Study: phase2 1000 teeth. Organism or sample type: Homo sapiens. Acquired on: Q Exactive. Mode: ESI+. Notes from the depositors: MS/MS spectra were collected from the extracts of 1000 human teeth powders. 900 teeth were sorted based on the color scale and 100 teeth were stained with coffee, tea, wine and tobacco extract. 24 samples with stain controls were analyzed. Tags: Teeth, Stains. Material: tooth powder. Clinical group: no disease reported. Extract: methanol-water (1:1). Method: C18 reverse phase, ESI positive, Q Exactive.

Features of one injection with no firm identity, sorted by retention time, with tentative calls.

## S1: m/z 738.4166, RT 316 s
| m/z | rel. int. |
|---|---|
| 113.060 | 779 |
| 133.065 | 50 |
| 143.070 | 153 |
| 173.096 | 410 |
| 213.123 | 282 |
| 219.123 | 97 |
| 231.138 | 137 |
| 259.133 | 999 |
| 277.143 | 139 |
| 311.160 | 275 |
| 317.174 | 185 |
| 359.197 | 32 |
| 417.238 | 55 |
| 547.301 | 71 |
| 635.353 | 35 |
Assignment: Low-mass fragments fit 143.070 C7H11O3+, 113.060 C6H9O2+. Formula: undetermined. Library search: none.

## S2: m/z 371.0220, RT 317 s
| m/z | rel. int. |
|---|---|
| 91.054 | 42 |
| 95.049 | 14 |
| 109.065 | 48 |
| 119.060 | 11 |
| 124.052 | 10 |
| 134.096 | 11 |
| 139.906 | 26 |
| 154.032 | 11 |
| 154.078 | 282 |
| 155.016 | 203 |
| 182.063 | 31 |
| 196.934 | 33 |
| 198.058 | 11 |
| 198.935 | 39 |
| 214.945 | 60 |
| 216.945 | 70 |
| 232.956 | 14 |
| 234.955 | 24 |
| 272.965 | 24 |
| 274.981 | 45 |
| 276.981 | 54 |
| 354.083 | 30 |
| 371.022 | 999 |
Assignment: Low-mass fragments fit 109.065 C7H9O+, 91.054 C7H7+. Formula: undetermined. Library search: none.

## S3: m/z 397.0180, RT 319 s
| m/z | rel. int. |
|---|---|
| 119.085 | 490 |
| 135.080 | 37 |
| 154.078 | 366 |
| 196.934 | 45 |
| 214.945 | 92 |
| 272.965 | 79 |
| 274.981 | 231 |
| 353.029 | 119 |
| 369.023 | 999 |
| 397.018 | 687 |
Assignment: Losses from the precursor: CO to 369.023, CO2 to 353.029. Low-mass fragments fit 119.085 C9H11+. Candidate ion formulas, none certain: C19H14BrN2O3+ (score 0.26, explains 95%). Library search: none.

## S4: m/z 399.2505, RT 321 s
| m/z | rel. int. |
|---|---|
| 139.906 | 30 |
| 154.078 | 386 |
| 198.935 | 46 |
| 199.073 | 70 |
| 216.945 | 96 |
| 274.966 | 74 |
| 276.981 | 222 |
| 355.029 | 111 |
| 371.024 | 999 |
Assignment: Tentative composition C18H40O7P+. Some main peaks are unassigned, so the spectrum may be mixed.

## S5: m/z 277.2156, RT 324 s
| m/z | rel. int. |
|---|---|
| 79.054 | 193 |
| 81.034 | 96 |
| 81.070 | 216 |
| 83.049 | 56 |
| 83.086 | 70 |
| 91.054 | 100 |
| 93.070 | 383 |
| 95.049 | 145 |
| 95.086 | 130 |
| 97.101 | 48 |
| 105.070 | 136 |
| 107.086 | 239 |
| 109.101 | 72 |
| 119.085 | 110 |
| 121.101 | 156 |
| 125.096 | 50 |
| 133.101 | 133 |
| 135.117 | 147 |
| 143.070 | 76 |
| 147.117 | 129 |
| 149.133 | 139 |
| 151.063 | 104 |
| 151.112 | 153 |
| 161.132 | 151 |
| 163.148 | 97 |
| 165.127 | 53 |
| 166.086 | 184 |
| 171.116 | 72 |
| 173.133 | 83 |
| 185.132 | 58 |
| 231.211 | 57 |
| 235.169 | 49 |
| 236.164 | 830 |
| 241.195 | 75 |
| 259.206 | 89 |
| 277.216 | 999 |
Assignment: The ion is C18H29O2+. Confidence 0.95.
Peaks: 79.054 C6H7+ (loss of C12H22O2) | 81.034 C5H5O+ (loss of C13H24O) | 81.070 C6H9+ (loss of C12H20O2) | 83.049 C5H7O+ (loss of C13H22O) | 83.086 C6H11+ (loss of C12H18O2) | 91.054 C7H7+ (loss of C11H22O2) | 93.070 C7H9+ (loss of C11H20O2) | 95.049 C6H7O+ (loss of C12H22O) | 95.086 C7H11+ (loss of C11H18O2) | 97.101 C7H13+ (loss of C11H16O2) | 105.070 C8H9+ (loss of C10H20O2) | 107.086 C8H11+ (loss of C10H18O2) | 109.101 C8H13+ (loss of C10H16O2) | 119.085 C9H11+ (loss of C9H18O2) | 121.101 C9H13+ (loss of C9H16O2) | 125.096 C8H13O+ (loss of C10H16O) | 133.101 C10H13+ (loss of C8H16O2) | 135.117 C10H15+ (loss of C8H14O2) | 147.117 C11H15+ (loss of C7H14O2) | 149.133 C11H17+ (loss of C7H12O2) | 151.112 C10H15O+ (loss of C8H14O) | 161.132 C12H17+ (loss of C6H12O2) | 163.148 C12H19+ (loss of C6H10O2) | 165.127 C11H17O+ (loss of C7H12O) | 173.133 C13H17+ (loss of C5H12O2) | 231.211 C17H27+ (loss of CH2O2) | 235.169 C15H23O2+ (loss of C3H6) | 241.195 C18H25+ (loss of 2 H2O) | 259.206 C18H27O+ (loss of H2O) | 277.216 precursor

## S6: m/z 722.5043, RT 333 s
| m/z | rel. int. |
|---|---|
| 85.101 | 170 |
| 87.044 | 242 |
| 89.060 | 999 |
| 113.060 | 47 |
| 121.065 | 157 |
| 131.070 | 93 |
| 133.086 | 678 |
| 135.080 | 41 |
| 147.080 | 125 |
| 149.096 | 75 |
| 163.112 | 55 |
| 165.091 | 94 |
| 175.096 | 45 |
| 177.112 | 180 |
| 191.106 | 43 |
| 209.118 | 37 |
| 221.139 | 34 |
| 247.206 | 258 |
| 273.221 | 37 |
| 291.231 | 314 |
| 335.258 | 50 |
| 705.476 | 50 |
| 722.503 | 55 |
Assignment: [M+NH4]+ of C37H68O12; a weak lead is CCCCCCCCCc1ccc(OCCOCCOCCOCCOCCOCCOCCOCCOCCOCCOCCO)cc1 or something close to it. Likely class: Phenol ethers. Confidence 0.52.
Structure candidates for C37H68O12 [M+NH4]+, most likely first: CCCCCCCCCc1ccc(OCCOCCOCCOCCOCCOCCOCCOCCOCCOCCOCCO)cc1 (0.37) | CCCCCCC(C)(C)c1ccc(OCCOCCOCCOCCOCCOCCOCCOCCOCCOCCOCCO)cc1 (0.11) | CCC(C)CCC(CC)c1ccc(OCCOCCOCCOCCOCCOCCOCCOCCOCCOCCOCCO)cc1 (0.06) | something else (0.46)
Peaks: 85.101 C6H13+ | 87.044 C4H7O2+ | 89.060 C4H9O2+ | 113.060 C6H9O2+ | 121.065 C8H9O+ | 131.070 C6H11O3+ | 133.086 C6H13O3+ | 135.080 C9H11O+ | 147.080 C10H11O+ | 149.096 C10H13O+ | 163.112 C11H15O+ | 165.091 C10H13O2+ | 175.096 C8H15O4+ | 177.112 C8H17O4+ | 191.106 C12H15O2+ | 247.206 C17H27O+ | 291.231 C19H31O2+ | 335.258 C21H35O3+ | 705.476 C37H69O12+ (loss of NH3) | 722.503 precursor

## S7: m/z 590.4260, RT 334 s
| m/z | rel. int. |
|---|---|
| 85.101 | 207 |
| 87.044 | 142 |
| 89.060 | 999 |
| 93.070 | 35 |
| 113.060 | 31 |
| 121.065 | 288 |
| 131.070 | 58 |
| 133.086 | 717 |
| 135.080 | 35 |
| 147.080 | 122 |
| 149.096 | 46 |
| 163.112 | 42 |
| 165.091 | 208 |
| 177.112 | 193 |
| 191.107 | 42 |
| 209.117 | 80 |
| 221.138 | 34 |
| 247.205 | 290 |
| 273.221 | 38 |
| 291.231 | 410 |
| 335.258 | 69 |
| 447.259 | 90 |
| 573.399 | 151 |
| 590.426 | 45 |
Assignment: [M+NH4]+ of C31H56O9; a weak lead is CCCCCCCCCc1ccc(OCCOCCOCCOCCOCCOCCOCCOCCO)cc1 or something close to it. Likely class: Phenol ethers. Confidence 0.52.
Structure candidates for C31H56O9 [M+NH4]+, most likely first: CCCCCCCCCc1ccc(OCCOCCOCCOCCOCCOCCOCCOCCO)cc1 (0.30) | CCCCCCC(C)(C)c1ccc(OCCOCCOCCOCCOCCOCCOCCOCCO)cc1 (0.20) | something else (0.50)
Peaks: 85.101 C6H13+ | 87.044 C4H7O2+ | 121.065 C8H9O+ | 131.070 C6H11O3+ | 147.080 C10H11O+ | 149.096 C10H13O+ | 163.112 C11H15O+ | 165.091 C10H13O2+ | 191.107 C12H15O2+ | 209.117 C12H17O3+ | 247.205 C17H27O+ | 291.231 C19H31O2+ | 447.259 C22H39O9+ (loss of C9H21N) | 573.399 C31H57O9+ (loss of NH3) | 590.426 precursor

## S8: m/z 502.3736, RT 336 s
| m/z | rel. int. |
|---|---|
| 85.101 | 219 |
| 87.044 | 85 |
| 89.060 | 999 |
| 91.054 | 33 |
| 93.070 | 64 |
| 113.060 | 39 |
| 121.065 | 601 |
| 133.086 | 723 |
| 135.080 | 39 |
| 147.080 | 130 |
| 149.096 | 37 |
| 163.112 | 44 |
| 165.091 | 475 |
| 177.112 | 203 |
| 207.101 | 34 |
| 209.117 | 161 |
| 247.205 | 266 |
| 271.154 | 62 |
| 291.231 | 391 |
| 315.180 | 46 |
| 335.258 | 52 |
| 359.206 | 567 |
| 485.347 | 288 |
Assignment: [M+NH4]+ of C27H48O7; a weak lead is CCCCCCCCCc1ccc(OCCOCCOCCOCCOCCOCCO)cc1 or something close to it. Likely class: Benzene and substituted derivatives. Confidence 0.51.
Structure candidates for C27H48O7 [M+NH4]+, most likely first: CCCCCCC(C)(C)c1ccc(OCCOCCOCCOCCOCCOCCO)cc1 (0.21) | CCCCCCCCCc1ccc(OCCOCCOCCOCCOCCOCCO)cc1 (0.14) | something else (0.65)
Peaks: 85.101 C6H13+ | 87.044 C4H7O2+ | 93.070 C7H9+ | 121.065 C8H9O+ | 147.080 C10H11O+ | 163.112 C11H15O+ | 165.091 C10H13O2+ | 209.117 C12H17O3+ | 247.205 C17H27O+ | 271.154 C14H23O5+ | 315.180 C16H27O6+ (loss of C11H25NO) | 359.206 C18H31O7+ (loss of C9H21N) | 485.347 C27H49O7+ (loss of NH3)

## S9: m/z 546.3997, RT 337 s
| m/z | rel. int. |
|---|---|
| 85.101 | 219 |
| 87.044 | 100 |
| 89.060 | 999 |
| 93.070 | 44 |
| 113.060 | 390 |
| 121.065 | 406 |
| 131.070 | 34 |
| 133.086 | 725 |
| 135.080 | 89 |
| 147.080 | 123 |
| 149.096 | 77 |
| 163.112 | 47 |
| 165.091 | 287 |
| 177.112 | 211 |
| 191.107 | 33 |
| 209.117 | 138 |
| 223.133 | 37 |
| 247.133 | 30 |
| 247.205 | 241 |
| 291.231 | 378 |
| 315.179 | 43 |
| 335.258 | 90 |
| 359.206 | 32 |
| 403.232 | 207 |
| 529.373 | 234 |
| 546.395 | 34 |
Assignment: [M+NH4]+ of C29H52O8; a weak lead is CCCCCCCCCc1ccc(OCCOCCOCCOCCOCCOCCOCCO)cc1 or something close to it. Confidence 0.52.
Structure candidates for C29H52O8 [M+NH4]+, most likely first: CCCCCCCCCc1ccc(OCCOCCOCCOCCOCCOCCOCCO)cc1 (0.22) | CCCCCCC(C)(C)c1ccc(OCCOCCOCCOCCOCCOCCOCCO)cc1 (0.18) | something else (0.60)
Peaks: 85.101 C6H13+ | 87.044 C4H7O2+ | 93.070 C7H9+ | 113.060 C6H9O2+ | 121.065 C8H9O+ | 135.080 C9H11O+ | 147.080 C10H11O+ | 149.096 C10H13O+ | 163.112 C11H15O+ | 165.091 C10H13O2+ | 209.117 C12H17O3+ | 247.205 C17H27O+ | 291.231 C19H31O2+ | 315.179 C16H27O6+ | 403.232 C20H35O8+ (loss of C9H21N) | 529.373 C29H53O8+ (loss of NH3) | 546.395 precursor

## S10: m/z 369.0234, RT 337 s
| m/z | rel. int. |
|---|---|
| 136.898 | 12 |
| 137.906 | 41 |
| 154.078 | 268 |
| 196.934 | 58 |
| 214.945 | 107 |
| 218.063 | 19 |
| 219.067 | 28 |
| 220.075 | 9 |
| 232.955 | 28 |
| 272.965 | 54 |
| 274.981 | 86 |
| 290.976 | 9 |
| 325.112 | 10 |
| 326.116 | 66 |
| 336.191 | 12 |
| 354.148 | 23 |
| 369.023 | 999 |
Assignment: Likely inorganic or metal-containing ion. Confidence 0.80.

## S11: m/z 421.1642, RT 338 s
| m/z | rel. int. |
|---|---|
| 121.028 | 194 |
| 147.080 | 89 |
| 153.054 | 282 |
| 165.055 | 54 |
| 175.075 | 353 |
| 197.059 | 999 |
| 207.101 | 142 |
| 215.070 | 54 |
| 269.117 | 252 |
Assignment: Ion C25H25O6+, likely [M+H]+ of C25H24O6; structure open. Likely class: Benzene and substituted derivatives. Confidence 0.84.
Peaks: 121.028 C7H5O2+ | 147.080 C10H11O+ | 153.054 C8H9O3+ | 165.055 C9H9O3+ | 175.075 C11H11O2+ | 197.059 C13H9O2+ | 207.101 C12H15O3+ | 215.070 C13H11O3+ | 269.117 C17H17O3+ (loss of C8H8O3)

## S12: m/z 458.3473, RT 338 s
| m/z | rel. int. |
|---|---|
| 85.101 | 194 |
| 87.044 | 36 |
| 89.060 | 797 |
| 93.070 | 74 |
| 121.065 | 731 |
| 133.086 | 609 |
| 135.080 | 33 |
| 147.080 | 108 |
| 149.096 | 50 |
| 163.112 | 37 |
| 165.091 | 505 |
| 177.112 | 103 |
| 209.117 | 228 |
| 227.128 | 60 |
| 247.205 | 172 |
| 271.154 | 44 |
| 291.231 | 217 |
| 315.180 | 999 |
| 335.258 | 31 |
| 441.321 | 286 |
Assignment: [M+NH4]+ of C25H44O6; a weak lead is CCCCCCCCCc1ccc(OCCOCCOCCOCCOCCO)cc1 or something close to it. Likely class: Benzene and substituted derivatives. Confidence 0.51.
Structure candidates for C25H44O6 [M+NH4]+, most likely first: CCCCCCC(C)(C)c1ccc(OCCOCCOCCOCCOCCO)cc1 (0.28) | CCCCCCCCCc1ccc(OCCOCCOCCOCCOCCO)cc1 (0.14) | something else (0.58)
Peaks: 85.101 C6H13+ | 93.070 C7H9+ | 121.065 C8H9O+ | 147.080 C10H11O+ | 149.096 C10H13O+ | 165.091 C10H13O2+ | 209.117 C12H17O3+ | 227.128 C12H19O4+ | 247.205 C17H27O+ | 271.154 C14H23O5+ (loss of C11H25NO) | 315.180 C16H27O6+ (loss of C9H21N) | 441.321 C25H45O6+ (loss of NH3)

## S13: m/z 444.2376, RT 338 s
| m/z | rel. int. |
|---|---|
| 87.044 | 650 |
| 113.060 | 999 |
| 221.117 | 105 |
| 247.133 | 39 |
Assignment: Tentative composition C25H34NO6+. A better scan would help confirm this. Confidence 0.75.
Peaks: 87.044 C4H7O2+ | 113.060 C6H9O2+ | 221.117 C13H17O3+

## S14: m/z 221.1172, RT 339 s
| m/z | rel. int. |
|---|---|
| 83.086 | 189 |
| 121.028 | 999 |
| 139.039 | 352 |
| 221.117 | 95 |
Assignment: Ion C13H17O3+, likely [M+H]+ of C13H16O3; structure open. Likely class: Benzene and substituted derivatives. Confidence 0.87.
Structure candidates for C13H16O3 [M+H]+, most likely first: hex-5-enyl 4-hydroxybenzoate, C=CCCCCOC(=O)c1ccc(O)cc1 (0.09) | 3-Hexenyl salicylate, CCC=CCCOC(=O)c1ccccc1O (0.05) | something else (0.86)
Peaks: 83.086 C6H11+ (loss of C7H6O3) | 121.028 C7H5O2+ (loss of C6H12O) | 139.039 C7H7O3+ (loss of C6H10) | 221.117 precursor

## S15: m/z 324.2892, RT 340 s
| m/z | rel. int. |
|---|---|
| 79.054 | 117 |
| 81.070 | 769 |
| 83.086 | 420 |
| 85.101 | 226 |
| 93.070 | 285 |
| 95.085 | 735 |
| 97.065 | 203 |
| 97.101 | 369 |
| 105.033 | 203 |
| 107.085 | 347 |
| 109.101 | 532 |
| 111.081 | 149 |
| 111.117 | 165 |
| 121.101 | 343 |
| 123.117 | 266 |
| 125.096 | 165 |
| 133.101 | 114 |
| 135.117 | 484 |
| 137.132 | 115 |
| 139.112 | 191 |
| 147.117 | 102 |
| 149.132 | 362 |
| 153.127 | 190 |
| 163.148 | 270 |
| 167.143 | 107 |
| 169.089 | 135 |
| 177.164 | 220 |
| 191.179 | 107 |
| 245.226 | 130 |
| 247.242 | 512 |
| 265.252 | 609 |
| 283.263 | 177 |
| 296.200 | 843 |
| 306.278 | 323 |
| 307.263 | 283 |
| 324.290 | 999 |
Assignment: The ion is C20H38NO2+. Confidence 0.99.
Peaks: 79.054 C6H7+ | 81.070 C6H9+ | 83.086 C6H11+ | 85.101 C6H13+ | 93.070 C7H9+ | 95.085 C7H11+ | 97.065 C6H9O+ | 97.101 C7H13+ | 105.033 C7H5O+ | 107.085 C8H11+ | 109.101 C8H13+ | 111.081 C7H11O+ | 111.117 C8H15+ | 121.101 C9H13+ | 123.117 C9H15+ | 125.096 C8H13O+ (loss of C12H25NO) | 133.101 C10H13+ (loss of C10H25NO2) | 135.117 C10H15+ (loss of C10H23NO2) | 137.132 C10H17+ (loss of C10H21NO2) | 139.112 C9H15O+ (loss of C11H23NO) | 147.117 C11H15+ (loss of C9H23NO2) | 149.132 C11H17+ (loss of C9H21NO2) | 153.127 C10H17O+ (loss of C10H21NO) | 163.148 C12H19+ (loss of C8H19NO2) | 167.143 C11H19O+ (loss of C9H19NO) | 177.164 C13H21+ (loss of C7H17NO2) | 191.179 C14H23+ (loss of C6H15NO2) | 245.226 C18H29+ (loss of C2H9NO2) | 247.242 C18H31+ (loss of C2H7NO2) | 265.252 C18H33O+ (loss of C2H5NO) | 283.263 C18H35O2+ (loss of C2H3N) | 306.278 C20H36NO+ (loss of H2O) | 307.263 C20H35O2+ (loss of NH3) | 324.290 precursor

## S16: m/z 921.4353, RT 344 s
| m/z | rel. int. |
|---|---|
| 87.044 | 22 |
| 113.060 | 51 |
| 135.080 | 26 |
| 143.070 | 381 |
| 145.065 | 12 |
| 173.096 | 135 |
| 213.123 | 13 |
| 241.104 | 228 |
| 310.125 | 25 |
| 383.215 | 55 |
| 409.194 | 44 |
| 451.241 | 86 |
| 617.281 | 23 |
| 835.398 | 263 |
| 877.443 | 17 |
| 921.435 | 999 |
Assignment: Low-mass fragments fit 143.070 C7H11O3+, 135.080 C9H11O+, 113.060 C6H9O2+, 87.044 C4H7O2+. Formula: undetermined. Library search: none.
